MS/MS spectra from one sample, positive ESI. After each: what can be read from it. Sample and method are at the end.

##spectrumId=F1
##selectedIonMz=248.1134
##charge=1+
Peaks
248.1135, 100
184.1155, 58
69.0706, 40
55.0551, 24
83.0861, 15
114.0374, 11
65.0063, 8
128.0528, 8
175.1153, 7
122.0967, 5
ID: Likely 1-isothiocyanato-9-(methylsulfinyl)nonane, C[S+]([O-])CCCCCCCCCN=C=S (C11H21NOS2, [M+H]+). Likely class: Sulfoxides. (p = 0.74). Observed at 8.2 min.
Candidates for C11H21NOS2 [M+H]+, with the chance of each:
  1-isothiocyanato-9-(methylsulfinyl)nonane, C[S+]([O-])CCCCCCCCCN=C=S 74%
  none of these 26%
Peaks:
  248.1135 C11H22NOS2+ precursor
  184.1155 C10H18NS+ (piece *CCCCCCCCCN=C=S)
  175.1153 C9H19OS+ (piece *CCCCCCCC[S+](C)[O-])
  128.0528 C6H10NS+ (piece *CCCCCN=C=S)
  122.0967 C8H12N+
  114.0374 C5H8NS+ (piece *CCCCN=C=S)
  83.0861 C6H11+
  69.0706 C5H9+
  65.0063 CH5OS+
  55.0551 C4H7+

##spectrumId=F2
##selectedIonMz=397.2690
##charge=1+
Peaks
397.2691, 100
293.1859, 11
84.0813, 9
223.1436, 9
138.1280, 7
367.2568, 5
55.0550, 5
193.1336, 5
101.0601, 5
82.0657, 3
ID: Best ion formula, uncertain: C21H37N2O5+. (p = 0.78). Observed at 8.2 min.
Peaks:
  397.2691 C21H37N2O5+ precursor
  293.1859 C16H25N2O3+
  223.1436 C12H19N2O2+
  193.1336 C11H17N2O+
  138.1280 C9H16N+
  101.0601 C5H9O2+
  84.0813 C5H10N+
  82.0657 C5H8N+
  55.0550 C4H7+

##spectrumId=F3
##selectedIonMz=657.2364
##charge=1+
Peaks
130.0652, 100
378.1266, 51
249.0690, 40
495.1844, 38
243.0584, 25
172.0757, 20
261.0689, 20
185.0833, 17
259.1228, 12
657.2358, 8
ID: Mass differences fit C6H10O5 to 495.1844. By mass alone: 130.0652 C9H8N+. No confident formula. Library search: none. Observed at 8.3 min.

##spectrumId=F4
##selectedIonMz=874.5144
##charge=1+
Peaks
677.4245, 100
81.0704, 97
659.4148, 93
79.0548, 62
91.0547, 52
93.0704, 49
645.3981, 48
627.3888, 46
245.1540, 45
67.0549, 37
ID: Best ion formula, uncertain: C44H76NO16+. (p = 0.70). Observed at 8.3 min.
Peaks:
  245.1540 C16H21O2+
  93.0704 C7H9+
  91.0547 C7H7+
  81.0704 C6H9+
  79.0548 C6H7+
  67.0549 C5H7+

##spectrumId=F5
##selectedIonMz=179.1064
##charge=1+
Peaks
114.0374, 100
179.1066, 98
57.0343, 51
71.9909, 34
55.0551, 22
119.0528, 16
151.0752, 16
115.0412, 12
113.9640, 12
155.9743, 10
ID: Likely formula C11H14O2 ([M+H]+, ion C11H15O2+). Observed at 8.4 min.

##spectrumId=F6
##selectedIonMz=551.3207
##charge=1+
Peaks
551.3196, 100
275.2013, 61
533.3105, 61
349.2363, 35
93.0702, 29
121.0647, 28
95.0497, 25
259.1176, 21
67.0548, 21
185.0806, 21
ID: Best ion formula, uncertain: C30H47O9+. (p = 0.70). Observed at 8.4 min.
Peaks:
  551.3196 C30H47O9+ precursor
  533.3105 C30H45O8+ (H2O lost)
  275.2013 C18H27O2+
  259.1176 C12H19O6+
  185.0806 C9H13O4+
  121.0647 C8H9O+
  95.0497 C6H7O+
  93.0702 C7H9+
  67.0548 C5H7+

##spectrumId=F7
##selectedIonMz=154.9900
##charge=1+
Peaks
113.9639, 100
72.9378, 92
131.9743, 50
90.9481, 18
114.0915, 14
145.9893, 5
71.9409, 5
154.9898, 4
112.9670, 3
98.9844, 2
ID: Likely inorganic or metal-containing ion. (p = 0.80). Observed at 8.4 min.

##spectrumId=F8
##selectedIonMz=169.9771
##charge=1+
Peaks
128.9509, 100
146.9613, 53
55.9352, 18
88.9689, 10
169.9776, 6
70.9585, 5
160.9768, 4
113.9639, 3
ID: Likely inorganic or metal-containing ion. (p = 0.80). Observed at 8.5 min.

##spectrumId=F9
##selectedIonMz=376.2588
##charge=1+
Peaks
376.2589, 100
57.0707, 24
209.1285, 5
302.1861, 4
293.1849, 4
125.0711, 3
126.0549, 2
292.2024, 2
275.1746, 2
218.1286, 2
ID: Likely CC(C)(C)C(=O)Nc1cc(NC(=O)C(C)(C)C)cc(NC(=O)C(C)(C)C)c1 (C21H33N3O3, [M+H]+). (p = 0.75). Observed at 8.5 min.
Candidates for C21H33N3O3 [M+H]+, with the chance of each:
  CC(C)(C)C(=O)Nc1cc(NC(=O)C(C)(C)C)cc(NC(=O)C(C)(C)C)c1 75%
  none of these 25%
Peaks:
  376.2589 C21H34N3O3+ precursor
  302.1861 C17H24N3O2+ (C4H10O lost)
  292.2024 C16H26N3O2+ (piece *Nc1cc(NC(=O)C(C)(C)C)cc(NC(=O)C(C)(C)C)c1)
  218.1286 C12H16N3O+
  209.1285 C11H17N2O2+
  126.0549 C6H8NO2+
  125.0711 C6H9N2O+
  57.0707 C4H9+ (piece *C(C)(C)C)

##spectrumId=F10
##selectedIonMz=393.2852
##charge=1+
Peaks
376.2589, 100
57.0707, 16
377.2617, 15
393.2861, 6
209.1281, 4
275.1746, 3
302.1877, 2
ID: [M+NH4]+ of C21H33N3O3; best candidate, uncertain: CC(C)(C)C(=O)Nc1cc(NC(=O)C(C)(C)C)cc(NC(=O)C(C)(C)C)c1. Likely class: Benzene and substituted derivatives. (p = 0.64). Observed at 8.5 min.
Candidates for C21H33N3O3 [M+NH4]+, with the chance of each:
  CC(C)(C)C(=O)Nc1cc(NC(=O)C(C)(C)C)cc(NC(=O)C(C)(C)C)c1 64%
  N-[3,5-bis(2-methylbutanoylamino)phenyl]-2-methylbutanamide, CCC(C)C(=O)Nc1cc(NC(=O)C(C)CC)cc(NC(=O)C(C)CC)c1 5%
  none of these 31%
Peaks:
  393.2861 C21H37N4O3+ precursor
  376.2589 C21H34N3O3+ (NH3 lost)
  57.0707 C4H9+

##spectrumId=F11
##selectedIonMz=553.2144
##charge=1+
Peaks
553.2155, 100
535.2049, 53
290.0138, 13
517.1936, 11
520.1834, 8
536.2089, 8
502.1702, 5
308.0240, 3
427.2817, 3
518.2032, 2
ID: Mass differences fit H2O to 535.2049, 2 H2O to 517.1936. Candidate ion formulas, none certain: C22H38N2O12P+ 0.09. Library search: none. Observed at 8.6 min.

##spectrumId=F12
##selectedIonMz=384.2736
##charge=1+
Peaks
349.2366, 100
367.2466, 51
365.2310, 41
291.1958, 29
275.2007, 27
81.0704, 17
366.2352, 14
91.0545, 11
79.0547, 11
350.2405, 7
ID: Likely formula C21H34O5 ([M+NH4]+, ion C21H38NO5+). Observed at 8.6 min.

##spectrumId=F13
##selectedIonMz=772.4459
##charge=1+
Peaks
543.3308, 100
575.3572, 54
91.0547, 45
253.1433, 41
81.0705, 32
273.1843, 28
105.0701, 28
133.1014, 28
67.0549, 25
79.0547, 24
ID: Best ion formula, uncertain: C39H66NO14+. (p = 0.53). Observed at 8.6 min.
Peaks:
  575.3572 C33H51O8+
  253.1433 C14H21O4+
  133.1014 C10H13+
  105.0701 C8H9+
  91.0547 C7H7+
  81.0705 C6H9+
  79.0547 C6H7+
  67.0549 C5H7+

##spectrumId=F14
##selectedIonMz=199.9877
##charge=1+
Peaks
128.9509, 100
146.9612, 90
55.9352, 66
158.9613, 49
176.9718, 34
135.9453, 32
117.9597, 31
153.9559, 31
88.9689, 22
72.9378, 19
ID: Likely inorganic or metal-containing ion. (p = 0.80). Observed at 8.7 min.

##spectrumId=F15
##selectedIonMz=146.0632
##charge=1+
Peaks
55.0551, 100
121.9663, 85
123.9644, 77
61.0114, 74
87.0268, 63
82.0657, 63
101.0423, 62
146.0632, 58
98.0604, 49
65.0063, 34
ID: [M+H]+ of C6H11NOS; best candidate, uncertain: 5-methylsulfinylpentyl nitrile, C[S+]([O-])CCCCC#N. (p = 0.54). Observed at 8.7 min.
Candidates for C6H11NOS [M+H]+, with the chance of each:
  5-methylsulfinylpentyl nitrile, C[S+]([O-])CCCCC#N 54%
  none of these 46%
Peaks:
  146.0632 C6H12NOS+ precursor
  101.0423 C5H9S+ (CH3NO lost)
  98.0604 C5H8NO+ (CH4S lost)
  87.0268 C4H7S+ (C2H5NO lost)
  82.0657 C5H8N+ (CH4OS lost)
  65.0063 CH5OS+ (C5H7N lost)
  61.0114 C2H5S+ (C4H7NO lost)
  55.0551 C4H7+ (C2H5NOS lost)

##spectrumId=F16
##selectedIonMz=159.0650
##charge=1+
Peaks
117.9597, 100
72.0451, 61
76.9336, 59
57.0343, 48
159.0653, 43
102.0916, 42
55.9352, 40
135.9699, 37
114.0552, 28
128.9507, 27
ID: Best ion formula, uncertain: C7H11O4+. The call may need more than this one scan. Some main peaks are unassigned, so the spectrum may be mixed. Observed at 8.7 min.

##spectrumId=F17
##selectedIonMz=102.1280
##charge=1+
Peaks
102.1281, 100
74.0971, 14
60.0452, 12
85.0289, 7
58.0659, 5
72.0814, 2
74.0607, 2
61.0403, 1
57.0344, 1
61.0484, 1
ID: Likely Triethylamine, CCN(CC)CC (C6H15N, [M+H]+). (p = 0.81). Observed at 8.7 min.
Candidates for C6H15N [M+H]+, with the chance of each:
  Triethylamine, CCN(CC)CC 81%
  none of these 19%
Peaks:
  102.1281 C6H16N+ precursor
  74.0971 C4H12N+ (C2H4 lost)
  72.0814 C4H10N+ (C2H6 lost)
  58.0659 C3H8N+ (C3H8 lost)

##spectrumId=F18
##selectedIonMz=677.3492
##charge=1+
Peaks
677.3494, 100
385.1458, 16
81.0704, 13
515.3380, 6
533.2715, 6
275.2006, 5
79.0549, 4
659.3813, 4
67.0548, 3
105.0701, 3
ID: By mass alone: 105.0701 C8H9+, 81.0704 C6H9+, 67.0548 C5H7+. No confident formula. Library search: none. Observed at 8.7 min.

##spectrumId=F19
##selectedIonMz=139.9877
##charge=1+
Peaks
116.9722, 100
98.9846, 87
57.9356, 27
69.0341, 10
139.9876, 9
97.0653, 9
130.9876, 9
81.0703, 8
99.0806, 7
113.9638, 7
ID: No confident formula. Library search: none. Observed at 8.7 min.

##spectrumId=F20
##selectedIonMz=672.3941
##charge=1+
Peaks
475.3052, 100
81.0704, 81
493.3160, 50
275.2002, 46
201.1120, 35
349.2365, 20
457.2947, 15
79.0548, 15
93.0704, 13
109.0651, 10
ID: By mass alone: 109.0651 C7H9O+, 93.0704 C7H9+, 81.0704 C6H9+, 79.0548 C6H7+. No confident formula. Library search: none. Observed at 8.7 min.

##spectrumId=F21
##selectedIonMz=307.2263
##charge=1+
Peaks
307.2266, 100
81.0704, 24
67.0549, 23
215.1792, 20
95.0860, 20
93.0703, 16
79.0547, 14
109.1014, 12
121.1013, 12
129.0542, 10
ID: A weak lead: MG 16:3, C19H32O4, [M+H-H2O]+. (p = 0.56). Observed at 8.8 min.
Peaks:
  307.2266 C19H31O3+ precursor
  215.1792 C16H23+ (C3H8O3 lost)
  129.0542 C6H9O3+
  121.1013 C9H13+
  109.1014 C8H13+
  95.0860 C7H11+
  93.0703 C7H9+
  81.0704 C6H9+
  79.0547 C6H7+
  67.0549 C5H7+

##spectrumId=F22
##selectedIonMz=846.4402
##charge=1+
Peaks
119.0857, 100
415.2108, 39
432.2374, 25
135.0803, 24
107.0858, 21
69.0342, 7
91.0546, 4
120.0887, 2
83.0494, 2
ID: By mass alone: 135.0803 C9H11O+, 119.0857 C9H11+, 107.0858 C8H11+. No confident formula. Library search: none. Observed at 8.9 min.

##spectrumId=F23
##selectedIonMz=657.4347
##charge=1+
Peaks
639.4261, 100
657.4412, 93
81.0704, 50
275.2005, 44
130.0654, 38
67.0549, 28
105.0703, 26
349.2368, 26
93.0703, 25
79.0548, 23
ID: Mass differences fit H2O to 639.4261. By mass alone: 130.0654 C9H8N+, 105.0703 C8H9+, 93.0703 C7H9+, 81.0704 C6H9+, 79.0548 C6H7+. Candidate ion formulas, none certain: C31H67N2O8P2+ 0.39. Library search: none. Observed at 8.9 min.

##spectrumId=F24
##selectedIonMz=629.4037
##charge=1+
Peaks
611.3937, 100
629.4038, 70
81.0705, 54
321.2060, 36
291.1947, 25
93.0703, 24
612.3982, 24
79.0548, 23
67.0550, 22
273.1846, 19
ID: Best ion formula, uncertain: C37H57O8+. (p = 0.78). Observed at 8.9 min.
Peaks:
  629.4038 C37H57O8+ precursor
  611.3937 C37H55O7+ (H2O lost)
  321.2060 C19H29O4+
  273.1846 C18H25O2+
  93.0703 C7H9+
  81.0705 C6H9+
  79.0548 C6H7+
  67.0550 C5H7+

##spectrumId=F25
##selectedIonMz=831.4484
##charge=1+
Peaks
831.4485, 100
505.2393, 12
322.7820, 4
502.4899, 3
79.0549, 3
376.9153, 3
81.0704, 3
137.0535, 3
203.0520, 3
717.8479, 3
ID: Best ion formula, uncertain: C43H68NaO14+. Observed at 8.9 min.

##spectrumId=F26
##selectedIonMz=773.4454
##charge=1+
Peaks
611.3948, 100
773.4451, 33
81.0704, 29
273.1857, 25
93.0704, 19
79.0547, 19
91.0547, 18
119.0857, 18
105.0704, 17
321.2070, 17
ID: Mass differences fit C6H10O5 to 611.3948. By mass alone: 119.0857 C9H11+, 105.0704 C8H9+, 93.0704 C7H9+, 91.0547 C7H7+, 81.0704 C6H9+, 79.0547 C6H7+. No confident formula. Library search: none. Observed at 8.9 min.

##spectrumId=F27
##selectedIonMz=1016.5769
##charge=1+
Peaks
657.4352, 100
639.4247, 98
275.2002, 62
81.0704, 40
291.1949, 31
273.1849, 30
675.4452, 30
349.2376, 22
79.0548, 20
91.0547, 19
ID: Best ion formula, uncertain: C51H86NO19+. (p = 0.55). Observed at 9.0 min.
Peaks:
  657.4352 C39H61O8+
  639.4247 C39H59O7+
  349.2376 C21H33O4+
  275.2002 C18H27O2+
  273.1849 C18H25O2+
  91.0547 C7H7+
  81.0704 C6H9+
  79.0548 C6H7+

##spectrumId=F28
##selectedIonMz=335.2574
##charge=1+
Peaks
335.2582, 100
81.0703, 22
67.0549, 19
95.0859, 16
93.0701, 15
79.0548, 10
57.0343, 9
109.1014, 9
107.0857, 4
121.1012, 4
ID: A weak lead: MG 18:3, C21H36O4, [M+H-H2O]+. (p = 0.67). Observed at 9.0 min.
Peaks:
  335.2582 C21H35O3+ precursor
  121.1012 C9H13+
  109.1014 C8H13+
  107.0857 C8H11+
  95.0859 C7H11+
  93.0701 C7H9+
  81.0703 C6H9+
  79.0548 C6H7+
  67.0549 C5H7+
  57.0343 C3H5O+

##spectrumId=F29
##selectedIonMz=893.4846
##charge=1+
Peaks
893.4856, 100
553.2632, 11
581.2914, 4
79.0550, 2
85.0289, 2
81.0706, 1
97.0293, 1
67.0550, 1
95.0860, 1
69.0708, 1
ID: Best ion formula, uncertain: C45H74NaO16+. (p = 0.55). Observed at 9.0 min.
Peaks:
  893.4856 C45H74NaO16+ precursor
  553.2632 C26H42NaO11+
  97.0293 C5H5O2+
  95.0860 C7H11+
  85.0289 C4H5O2+
  81.0706 C6H9+
  79.0550 C6H7+
  69.0708 C5H9+
  67.0550 C5H7+

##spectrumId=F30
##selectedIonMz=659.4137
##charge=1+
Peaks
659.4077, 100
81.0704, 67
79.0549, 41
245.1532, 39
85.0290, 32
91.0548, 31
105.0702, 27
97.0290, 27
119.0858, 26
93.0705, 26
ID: Candidate ion formulas, none certain: C38H59O9+ 0.58. If right, neutral C38H58O9, [M+H]+. Under C38H59O9+: main product ions: 245.1532 C16H21O2+, 119.0858 C9H11+, 105.0702 C8H9+, 97.0290 C5H5O2+, 93.0705 C7H9+, 91.0548 C7H7+, 85.0290 C4H5O2+, 81.0704 C6H9+, 79.0549 C6H7+. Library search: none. Observed at 9.0 min.

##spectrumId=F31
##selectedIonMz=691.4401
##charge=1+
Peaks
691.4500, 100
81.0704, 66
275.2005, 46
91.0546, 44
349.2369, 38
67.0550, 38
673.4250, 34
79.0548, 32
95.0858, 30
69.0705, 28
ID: By mass alone: 95.0858 C7H11+, 91.0546 C7H7+, 81.0704 C6H9+, 79.0548 C6H7+. No confident formula. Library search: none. Observed at 9.0 min.

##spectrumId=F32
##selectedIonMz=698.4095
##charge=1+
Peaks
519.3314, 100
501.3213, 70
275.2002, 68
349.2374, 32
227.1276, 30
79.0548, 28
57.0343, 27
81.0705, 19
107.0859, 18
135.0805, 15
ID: Best ion formula, uncertain: C36H60NO12+. (p = 0.70). Observed at 9.1 min.
Peaks:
  519.3314 C30H47O7+
  501.3213 C30H45O6+
  349.2374 C21H33O4+
  275.2002 C18H27O2+
  227.1276 C12H19O4+
  135.0805 C9H11O+
  107.0859 C8H11+
  81.0705 C6H9+
  79.0548 C6H7+
  57.0343 C3H5O+

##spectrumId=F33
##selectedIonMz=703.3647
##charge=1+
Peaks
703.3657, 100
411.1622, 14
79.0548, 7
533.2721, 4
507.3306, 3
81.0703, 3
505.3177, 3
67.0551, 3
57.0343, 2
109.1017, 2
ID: Candidate ion formulas, none certain: C36H56NaO12+ 0.57; C34H59N2O9S2+ 0.08. If right, neutral C36H56O12, [M+Na]+. Under C36H56NaO12+: fragment formulas: 533.2721 C27H42NaO9+, 507.3306 C27H48NaO7+, 505.3177 C29H45O7+, 411.1622 C18H28NaO9+, 109.1017 C8H13+, 81.0703 C6H9+, 79.0548 C6H7+, 67.0551 C5H7+, 57.0343 C3H5O+. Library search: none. Observed at 9.1 min.

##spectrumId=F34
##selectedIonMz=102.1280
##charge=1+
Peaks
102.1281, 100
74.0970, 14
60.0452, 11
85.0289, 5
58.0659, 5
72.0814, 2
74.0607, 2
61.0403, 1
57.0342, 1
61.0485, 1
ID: Likely Triethylamine, CCN(CC)CC (C6H15N, [M+H]+). Likely class: Organonitrogen compounds. (p = 0.81). Observed at 9.1 min.
Candidates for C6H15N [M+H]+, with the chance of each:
  Triethylamine, CCN(CC)CC 81%
  none of these 19%
Peaks:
  102.1281 C6H16N+ precursor
  74.0970 C4H12N+ (C2H4 lost)
  72.0814 C4H10N+ (C2H6 lost)
  58.0659 C3H8N+ (C3H8 lost)

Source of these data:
Study design: Arabidopsis Col-0 plants were locally inoculated with avirulent or virulent Pseudomonas syringae, or MgCl2 as control, to induce systemic acquired resistance. Metabolomics of local infected leaves and uninfected distal leaves was compared.
Run details: run type: pooled QC
Project: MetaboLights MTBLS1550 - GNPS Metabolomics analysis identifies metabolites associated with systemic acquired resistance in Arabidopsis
Keywords: GNPS Metabolomics MetaboLights
